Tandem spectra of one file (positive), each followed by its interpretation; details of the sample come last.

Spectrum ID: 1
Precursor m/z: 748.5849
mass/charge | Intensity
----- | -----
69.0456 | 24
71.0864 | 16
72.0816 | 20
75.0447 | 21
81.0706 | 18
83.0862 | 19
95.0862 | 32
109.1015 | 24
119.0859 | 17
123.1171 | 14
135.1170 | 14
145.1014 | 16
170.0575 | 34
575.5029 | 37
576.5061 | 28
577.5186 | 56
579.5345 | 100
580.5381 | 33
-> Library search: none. Formula: undetermined. Low-mass fragments fit 145.1014 C11H13+, 135.1170 C10H15+, 123.1171 C9H15+, 119.0859 C9H11+, 109.1015 C8H13+, 95.0862 C7H11+, 83.0862 C6H11+, 81.0706 C6H9+, 75.0447 C3H7O2+, 72.0816 C4H10N+, 71.0864 C5H11+, 69.0456 C3H5N2+. Observed at 18.5 min.

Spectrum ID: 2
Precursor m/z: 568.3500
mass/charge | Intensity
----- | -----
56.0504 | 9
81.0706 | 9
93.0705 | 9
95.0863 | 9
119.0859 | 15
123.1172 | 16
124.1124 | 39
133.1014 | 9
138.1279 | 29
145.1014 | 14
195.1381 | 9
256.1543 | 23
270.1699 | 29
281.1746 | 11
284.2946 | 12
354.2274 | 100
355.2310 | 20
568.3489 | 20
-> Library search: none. Candidate ion formulas, none certain: C30H50NO9+ (90% of fragment height). Under C30H50NO9+: fragments: 354.2274 C19H32NO5+, 281.1746 C16H25O4+, 270.1699 C14H24NO4+, 256.1543 C13H22NO4+, 195.1381 C12H19O2+, 145.1014 C11H13+, 138.1279 C9H16N+, 133.1014 C10H13+, 124.1124 C8H14N+, 123.1172 C9H15+, 119.0859 C9H11+, 95.0863 C7H11+, 93.0705 C7H9+, 81.0706 C6H9+, 56.0504 C3H6N+. Observed at 18.6 min.

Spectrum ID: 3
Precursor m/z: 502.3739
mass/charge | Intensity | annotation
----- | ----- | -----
57.0708 | 9 | C4H9+
71.0863 | 29 | C5H11+
85.1018 | 22 | C6H13+
87.0447 | 9 | C4H7O2+
89.0604 | 100 | 
121.0651 | 28 | C8H9O+
133.0861 | 90 | 
147.0806 | 7 | C10H11O+
165.0912 | 51 | C10H13O2+
177.1123 | 26 | 
209.1173 | 23 | C12H17O3+
247.2057 | 23 | C17H27O+
271.1540 | 7 | C14H23O5+
291.2317 | 45 | 
292.2353 | 10 | 
359.2063 | 38 | C18H31O7+
360.2100 | 8 | 
485.3473 | 8 | C27H49O7+ (NH3 lost)
-> Tentatively CCCCCCCCCc1ccc(OCCOCCOCCOCCOCCOCCO)cc1 or a related isomer (C27H48O7, [M+NH4]+). Likely class: Benzene and substituted derivatives. Observed at 18.5 min.
Ranked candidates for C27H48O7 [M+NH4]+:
CCCCCCC(C)(C)c1ccc(OCCOCCOCCOCCOCCOCCO)cc1 0.21
CCCCCCCCCc1ccc(OCCOCCOCCOCCOCCOCCO)cc1 0.14
none of these 0.65

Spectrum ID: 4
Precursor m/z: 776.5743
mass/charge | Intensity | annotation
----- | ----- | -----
75.0449 | 3 | 
81.0706 | 3 | 
87.0448 | 12 | C4H7O2+
89.0604 | 100 | C4H9O2+
95.0862 | 4 | 
107.0709 | 4 | 
131.0706 | 6 | C6H11O3+
133.0862 | 75 | C6H13O3+
134.0898 | 5 | 
170.0578 | 4 | 
177.1125 | 20 | C8H17O4+
184.0735 | 8 | 
207.1860 | 5 | 
355.0709 | 5 | 
375.2506 | 5 | 
603.5389 | 6 | 
606.5530 | 8 | 
607.5580 | 4 | 
-> Tentative composition C38H82NO14+. Observed at 18.6 min.
Ranked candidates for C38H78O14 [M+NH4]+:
CCCCCCCCCCCCOCCOCCOCCOCCOCCOCCOCCOCCOCCOCCOCCOCCOCCO 0.42
none of these 0.58

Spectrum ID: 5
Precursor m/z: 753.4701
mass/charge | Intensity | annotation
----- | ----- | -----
69.0456 | 5 | 
73.0291 | 15 | C3H5O2+
93.0702 | 5 | C7H9+
95.0861 | 7 | C7H11+
109.1015 | 7 | C8H13+
119.0861 | 9 | C9H11+
133.1014 | 5 | C10H13+
145.1012 | 5 | C11H13+
187.0578 | 100 | C6H12NaO5+
188.0615 | 6 | 
227.2003 | 7 | 
237.1960 | 5 | 
563.5042 | 28 | 
564.5054 | 18 | 
565.5112 | 5 | 
589.4032 | 28 | C40H54NaO2+
590.4057 | 19 | 
753.4727 | 7 | precursor
-> Ion C46H66NaO7+, likely [M+Na]+ of C46H66O7; structure open. Observed at 18.6 min.

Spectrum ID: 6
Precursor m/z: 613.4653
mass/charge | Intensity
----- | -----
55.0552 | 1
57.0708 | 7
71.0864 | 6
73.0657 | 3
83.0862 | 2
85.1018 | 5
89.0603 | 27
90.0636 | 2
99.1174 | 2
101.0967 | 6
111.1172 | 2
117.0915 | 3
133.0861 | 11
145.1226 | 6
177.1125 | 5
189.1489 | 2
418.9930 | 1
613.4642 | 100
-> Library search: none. Candidate ion formulas, none certain: C35H65O8+ (89% of fragment height). Low-mass fragments fit 117.0915 C6H13O2+, 111.1172 C8H15+, 101.0967 C6H13O+, 99.1174 C7H15+, 89.0603 C4H9O2+, 85.1018 C6H13+, 83.0862 C6H11+, 73.0657 C4H9O+, 71.0864 C5H11+, 57.0708 C4H9+. Commonly read as 89.0603 (polyethylene glycol unit), though other structures fit. Observed at 18.6 min.

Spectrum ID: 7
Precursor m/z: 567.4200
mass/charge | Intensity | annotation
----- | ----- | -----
81.0707 | 30 | C6H9+
93.0706 | 38 | C7H9+
95.0861 | 39 | C7H11+
105.0706 | 27 | C8H9+
107.0860 | 42 | C8H11+
109.1017 | 39 | C8H13+
119.0860 | 90 | C9H11+
121.1014 | 25 | C9H13+
133.1014 | 63 | C10H13+
135.1171 | 31 | C10H15+
145.1013 | 64 | C11H13+
157.1011 | 34 | C12H13+
159.1169 | 40 | C12H15+
171.1167 | 28 | C13H15+
173.1322 | 25 | 
175.1486 | 32 | C13H19+
550.2573 | 100 | 
551.2609 | 36 | 
-> Ion C40H55O2+, likely [M+H]+ of C40H54O2; structure open. Observed at 18.5 min.

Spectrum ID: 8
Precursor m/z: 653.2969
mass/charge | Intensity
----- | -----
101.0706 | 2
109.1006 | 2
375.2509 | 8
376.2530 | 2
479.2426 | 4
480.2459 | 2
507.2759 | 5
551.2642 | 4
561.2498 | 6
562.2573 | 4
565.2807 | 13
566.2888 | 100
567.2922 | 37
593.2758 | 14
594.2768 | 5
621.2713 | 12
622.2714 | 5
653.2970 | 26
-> Ion C37H41N4O7+, likely [M+H]+ of C37H40N4O7; structure open. Observed at 18.5 min.

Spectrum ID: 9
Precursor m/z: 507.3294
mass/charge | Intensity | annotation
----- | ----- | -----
57.0708 | 4 | C4H9+
67.0551 | 2 | C5H7+
69.0708 | 2 | C5H9+
71.0864 | 3 | C5H11+
81.0705 | 2 | C6H9+
83.0863 | 2 | C6H11+
85.1019 | 2 | C6H13+
89.0604 | 2 | 
95.0861 | 3 | C7H11+
96.9957 | 9 | 
105.0703 | 2 | C8H9+
109.1015 | 2 | C8H13+
115.0061 | 3 | 
183.0536 | 2 | 
195.0031 | 15 | 
313.2737 | 5 | C19H37O3+
325.2732 | 2 | C18H38NaO3+
507.3294 | 100 | precursor
-> Ion C27H48NaO7+, likely [M+Na]+ of C27H48O7; structure open. Likely class: Benzene and substituted derivatives. Another ion of the same compound would help confirm this. Observed at 18.5 min.

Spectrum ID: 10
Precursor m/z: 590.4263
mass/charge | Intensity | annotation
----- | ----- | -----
57.0708 | 32 | C4H9+
71.0864 | 42 | C5H11+
81.0706 | 42 | C6H9+
83.0862 | 58 | C6H11+
85.1018 | 32 | C6H13+
89.0604 | 76 | 
95.0861 | 46 | C7H11+
97.1018 | 100 | C7H13+
109.1017 | 43 | C8H13+
111.1173 | 69 | C8H15+
123.1171 | 32 | C9H15+
125.1328 | 37 | C9H17+
133.0862 | 68 | 
137.1327 | 25 | C10H17+
291.2318 | 36 | C19H31O2+
312.3625 | 55 | C21H46N+
361.3833 | 26 | C26H49+
379.3936 | 76 | C26H51O+
-> Tentative composition C31H60NO9+. Observed at 18.4 min.

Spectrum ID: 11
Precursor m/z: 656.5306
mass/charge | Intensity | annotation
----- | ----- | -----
55.0552 | 5 | C4H7+
57.0707 | 27 | C4H9+
71.0864 | 26 | C5H11+
73.0656 | 15 | C4H9O+
83.0862 | 7 | C6H11+
85.1019 | 20 | C6H13+
87.0447 | 4 | C4H7O2+
89.0603 | 100 | 
97.1016 | 6 | C7H13+
99.1175 | 5 | C7H15+
101.0966 | 25 | C6H13O+
111.1175 | 5 | C8H15+
117.0913 | 18 | C6H13O2+
133.0862 | 25 | 
145.1224 | 29 | C8H17O2+
177.1120 | 15 | 
189.1486 | 10 | C10H21O3+
259.1697 | 10 | C17H23O2+
-> Tentatively CCCCCCCCCCCCCCCCOCCOCCOCCOCCOCCOCCOCCOCCOCCO or a related isomer (C34H70O10, [M+NH4]+). Likely class: Organooxygen compounds. Observed at 18.4 min.
Ranked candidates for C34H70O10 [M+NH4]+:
CCCCCCCCCCCCCCCCOCCOCCOCCOCCOCCOCCOCCOCCOCCO 0.69
none of these 0.31

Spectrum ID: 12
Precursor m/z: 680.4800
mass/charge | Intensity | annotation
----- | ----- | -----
89.0603 | 8 | 
101.0712 | 2 | 
119.0858 | 9 | C9H11+
133.0863 | 4 | 
256.2993 | 3 | 
309.2907 | 2 | 
312.3626 | 3 | 
401.1539 | 6 | 
439.2030 | 4 | C26H32O4P+
495.2657 | 67 | C30H40O4P+
496.2694 | 17 | 
541.3375 | 4 | 
551.3284 | 100 | C34H48O4P+
552.3321 | 32 | 
607.3910 | 66 | C38H56O4P+ (C4H11N lost)
608.3948 | 29 | 
663.4542 | 14 | C42H64O4P+ (NH3 lost)
664.4582 | 7 | 
-> Likely Tris(2,4-di-tert-butylphenyl)phosphate, CC(C)(C)c1ccc(OP(=O)(Oc2ccc(C(C)(C)C)cc2C(C)(C)C)Oc2ccc(C(C)(C)C)cc2C(C)(C)C)c(C(C)(C)C)c1 (C42H63O4P, [M+NH4]+). Likely class: Organic phosphoric acids and derivatives. Observed at 18.5 min.
Ranked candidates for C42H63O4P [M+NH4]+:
Tris(2,4-di-tert-butylphenyl)phosphate, CC(C)(C)c1ccc(OP(=O)(Oc2ccc(C(C)(C)C)cc2C(C)(C)C)Oc2ccc(C(C)(C)C)cc2C(C)(C)C)c(C(C)(C)C)c1 0.79
none of these 0.21

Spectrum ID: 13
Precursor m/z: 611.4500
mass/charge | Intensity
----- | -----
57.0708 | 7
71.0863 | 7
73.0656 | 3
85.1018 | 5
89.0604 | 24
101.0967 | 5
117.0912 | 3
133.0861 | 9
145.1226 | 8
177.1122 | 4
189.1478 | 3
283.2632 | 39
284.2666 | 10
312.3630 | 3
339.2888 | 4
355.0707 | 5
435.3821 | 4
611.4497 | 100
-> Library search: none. Formula: undetermined. Low-mass fragments fit 101.0967 C6H13O+, 89.0604 C4H9O2+, 85.1018 C6H13+, 73.0656 C4H9O+, 71.0863 C5H11+, 57.0708 C4H9+. Commonly read as 89.0604 (polyethylene glycol unit), though other structures fit. Observed at 18.5 min.

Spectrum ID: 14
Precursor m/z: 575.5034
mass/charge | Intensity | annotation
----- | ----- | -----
69.0706 | 18 | C5H9+
73.0292 | 100 | C3H5O2+
81.0706 | 26 | C6H9+
83.0862 | 24 | C6H11+
87.0447 | 53 | C4H7O2+
89.0604 | 35 | 
95.0862 | 32 | C7H11+
97.1017 | 19 | C7H13+
101.0717 | 14 | 
109.1017 | 20 | C8H13+
121.1017 | 22 | C9H13+
133.0860 | 32 | 
135.1169 | 16 | C10H15+
177.1123 | 16 | 
239.2365 | 16 | 
313.2736 | 46 | C19H37O3+
314.2772 | 19 | 
575.5041 | 33 | precursor
-> Tentative composition C37H67O4+. Observed at 18.5 min.

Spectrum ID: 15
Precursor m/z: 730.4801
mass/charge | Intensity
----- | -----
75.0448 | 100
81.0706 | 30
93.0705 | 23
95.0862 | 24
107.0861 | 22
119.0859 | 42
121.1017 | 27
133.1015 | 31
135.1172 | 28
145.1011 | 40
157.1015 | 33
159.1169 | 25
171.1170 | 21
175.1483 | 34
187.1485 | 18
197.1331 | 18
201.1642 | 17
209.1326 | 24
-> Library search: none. Candidate ion formulas, none certain: C42H69NO7P+ (100% of fragment height). Low-mass fragments fit 171.1170 C13H15+, 159.1169 C12H15+, 157.1015 C12H13+, 145.1011 C11H13+, 135.1172 C10H15+, 133.1015 C10H13+, 121.1017 C9H13+, 119.0859 C9H11+, 107.0861 C8H11+, 95.0862 C7H11+, 93.0705 C7H9+, 81.0706 C6H9+, 75.0448 C3H7O2+. Observed at 18.4 min.

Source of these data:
Sample origin: Nostoc punctiforme
MS platform: Q Exactive
Preparation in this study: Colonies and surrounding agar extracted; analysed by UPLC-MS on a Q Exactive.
Strain: ATCC 29133 (PCC 73102)
Genotype: wild type
Extract: colony and surrounding agar
Study: Nostoc punctiforme ATCC 29133
